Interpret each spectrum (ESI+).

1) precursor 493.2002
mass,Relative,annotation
84.0810,30,C5H10N+
86.0964,15,C5H12N+
112.1113,4,C7H14N+
129.1021,8,C6H13N2O+
132.1021,7,C6H14NO2+
157.1948,4,
159.0273,6,C4H8NaO5+
169.0976,15,C8H13N2O2+
176.0659,20,
201.0687,6,
258.0700,6,
258.0947,100,C9H17NNaO6+
259.0970,6,
Interpretation: Tentatively Methyl 2-acetamido-2-deoxy-glucopyranoside, COC1OC(CO)C(O)C(O)C1NC(C)=O or a related isomer (C9H17NO6, [2M+Na]+). This ion alone may not settle the call. Observed at 0.4 min.

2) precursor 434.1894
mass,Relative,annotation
58.0656,2,C3H8N+
70.0654,6,C4H8N+
72.0811,17,C4H10N+
84.0809,3,C5H10N+
110.0962,2,C7H12N+
112.0394,4,C5H6NO2+
112.1121,4,C7H14N+
127.0867,13,C6H11N2O+
129.1388,3,C7H17N2+
141.1023,1,C7H13N2O+
146.1655,2,C7H20N3+
151.0865,3,C8H11N2O+
159.0588,4,C6H11N2OS+
169.0973,35,C8H13N2O2+
183.1130,4,C9H15N2O2+
198.1596,2,C10H20N3O+
201.0693,22,
215.0853,2,
222.1600,2,C12H20N3O+
235.0573,4,
240.1705,4,C12H22N3O2+
252.0835,2,
257.1970,3,C12H25N4O2+
266.0993,4,C9H20N3O2S2+
267.1817,1,C13H23N4O2+
272.1426,4,C12H22N3O2S+
289.1681,2,C12H25N4O2S+
304.1146,3,C12H22N3O2S2+
306.1295,5,C12H24N3O2S2+
323.1574,11,C12H27N4O2S2+
374.1667,4,C15H28N5O2S2+ (loss of C2H4O2)
375.1513,2,C15H27N4O3S2+ (loss of C2H5NO)
392.1787,4,C15H30N5O3S2+ (loss of C2H2O)
416.1786,6,C17H30N5O3S2+ (loss of H2O)
417.1643,2,C17H29N4O4S2+ (loss of NH3)
434.1892,100,C17H32N5O4S2+ precursor
Interpretation: C17H32N5O4S2+; most likely C17H31N5O4S2 as [M+H]+. No structure assigned. Observed at 0.4 min.

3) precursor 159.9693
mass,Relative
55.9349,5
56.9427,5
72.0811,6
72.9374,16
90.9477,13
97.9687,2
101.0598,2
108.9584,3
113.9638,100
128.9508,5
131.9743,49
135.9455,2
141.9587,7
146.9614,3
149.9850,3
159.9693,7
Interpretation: Reads as inorganic or metal-containing ion. Observed at 0.4 min.

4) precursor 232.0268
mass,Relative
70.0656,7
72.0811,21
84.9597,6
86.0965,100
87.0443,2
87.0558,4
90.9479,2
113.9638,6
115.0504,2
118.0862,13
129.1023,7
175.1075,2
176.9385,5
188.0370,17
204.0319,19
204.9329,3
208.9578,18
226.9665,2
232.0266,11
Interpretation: Reads as inorganic or metal-containing ion. This scan alone may not settle the call. Observed at 0.4 min.

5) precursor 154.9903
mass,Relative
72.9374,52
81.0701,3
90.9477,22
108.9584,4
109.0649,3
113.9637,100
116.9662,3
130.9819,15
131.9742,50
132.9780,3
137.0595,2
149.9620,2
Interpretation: Reads as inorganic or metal-containing ion. Observed at 0.4 min.

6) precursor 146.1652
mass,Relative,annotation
58.0656,6,C3H8N+ (loss of C4H12N2)
64.9276,3,
69.0339,7,
72.0811,100,C4H10N+ from *CCCCN
72.9375,2,
73.0844,3,
75.0919,8,C3H11N2+ (loss of C4H9N)
83.0493,2,
84.0810,22,
84.9600,2,
86.0602,3,
86.9559,3,
87.0441,3,
97.0075,2,
112.1121,27,
113.9637,7,
118.0652,3,
122.0193,14,
123.0227,3,
123.9645,23,
124.0150,12,
129.1388,16,C7H17N2+ (loss of NH3)
130.0865,9,
131.9741,3,
146.1653,14,C7H20N3+ precursor
Interpretation: Likely spermidine, NCCCCNCCCN (C7H19N3, [M+H]+). Observed at 0.4 min.
Candidates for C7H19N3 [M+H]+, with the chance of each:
  spermidine, NCCCCNCCCN, p=83%
  not listed, p=17%

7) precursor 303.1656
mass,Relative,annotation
70.0654,28,C4H8N+
72.0811,100,C4H10N+
84.0445,19,C4H6NO+
84.0808,10,C5H10N+
84.9595,7,
86.0965,51,C5H12N+
87.0552,7,C3H7N2O+
88.0394,6,C3H6NO2+
102.0550,9,C4H8NO2+
110.0713,57,C5H8N3+
118.0864,74,C5H12NO2+
120.0814,5,C8H10N+
124.0393,9,C6H6NO2+
129.1026,9,C6H13N2O+
133.0611,71,C4H9N2O3+
139.0506,10,C6H7N2O2+
140.0824,5,C6H10N3O+
141.0660,94,C6H9N2O2+
143.1180,61,C7H15N2O+
156.0774,7,C6H10N3O2+
157.0972,7,C7H13N2O2+
159.0766,80,C6H11N2O3+
168.0763,7,C7H10N3O2+
169.0608,15,C7H9N2O3+
171.1125,7,C8H15N2O2+
175.1078,18,C7H15N2O3+
186.0872,16,C7H12N3O3+
187.0717,62,C7H11N2O4+
187.1085,16,C8H15N2O3+
188.0706,5,C11H10NO2+
208.8828,9,
226.8937,20,
229.1179,7,C10H17N2O4+ (loss of C2H6N2O)
233.1123,5,C9H17N2O5+ (loss of C3H6N2)
256.8835,8,
285.1573,7,
Interpretation: Tentative composition C12H23N4O5+. Observed at 0.4 min.

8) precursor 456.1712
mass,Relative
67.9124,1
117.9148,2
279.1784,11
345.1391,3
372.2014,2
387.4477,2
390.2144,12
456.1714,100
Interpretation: Tentative composition C17H31N5NaO4S2+. This ion alone may not settle the call. Observed at 0.4 min.

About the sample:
Source: Mus musculus
Mass spectrometer: Q Exactive
Preparation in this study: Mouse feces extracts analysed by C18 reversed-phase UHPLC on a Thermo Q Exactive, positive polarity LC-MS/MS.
Material: feces
Genotype: Fpr1 knockout
Medium: high-fat diet
Title: SEED - Fpr1
Keywords: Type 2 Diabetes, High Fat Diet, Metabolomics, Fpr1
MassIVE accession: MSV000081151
